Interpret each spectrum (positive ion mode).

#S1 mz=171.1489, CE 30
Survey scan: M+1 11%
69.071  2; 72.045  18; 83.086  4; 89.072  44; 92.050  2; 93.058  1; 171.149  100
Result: Tentatively 3-Cyclohexyl-1,1-dimethylurea, CN(C)C(=O)NC1CCCCC1 (C9H18N2O, [M+H]+). RT 662 s.
Candidates for C9H18N2O [M+H]+, with the chance of each: 3-Cyclohexyl-1,1-dimethylurea, CN(C)C(=O)NC1CCCCC1, p=66% | not listed, p=34%

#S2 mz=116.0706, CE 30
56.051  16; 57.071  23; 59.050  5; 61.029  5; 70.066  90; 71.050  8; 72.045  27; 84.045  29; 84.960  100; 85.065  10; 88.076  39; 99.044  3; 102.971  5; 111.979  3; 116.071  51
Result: Losses from the precursor: CO to 88.076, CH4O to 84.045, CH2O2 to 70.066, C2H4O2 to 56.051. Ion C5H10NO2+, likely [M+H]+ of C5H9NO2; structure open. RT 663 s.

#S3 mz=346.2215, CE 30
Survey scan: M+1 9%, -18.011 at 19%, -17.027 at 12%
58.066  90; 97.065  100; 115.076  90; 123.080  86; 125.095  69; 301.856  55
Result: Tentative composition C17H32NO6+. RT 663 s.
Candidates for C17H28O6 [M+NH4]+, with the chance of each: (6-oxo-8-prop-2-enoyloxyoctyl) 6-hydroxyhexanoate, C=CC(=O)OCCC(=O)CCCCCOC(=O)CCCCCO, p=12% | not listed, p=88%

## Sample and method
Source: Homo sapiens
Mass spectrometer: Agilent 6545 QTOF
Preparation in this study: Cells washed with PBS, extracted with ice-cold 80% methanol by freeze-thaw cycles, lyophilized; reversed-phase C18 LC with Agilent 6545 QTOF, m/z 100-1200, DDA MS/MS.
Genotype: control (empty vector)
Extract: 80% methanol
Strain: MDA-MB-231
Material: breast cancer cells
This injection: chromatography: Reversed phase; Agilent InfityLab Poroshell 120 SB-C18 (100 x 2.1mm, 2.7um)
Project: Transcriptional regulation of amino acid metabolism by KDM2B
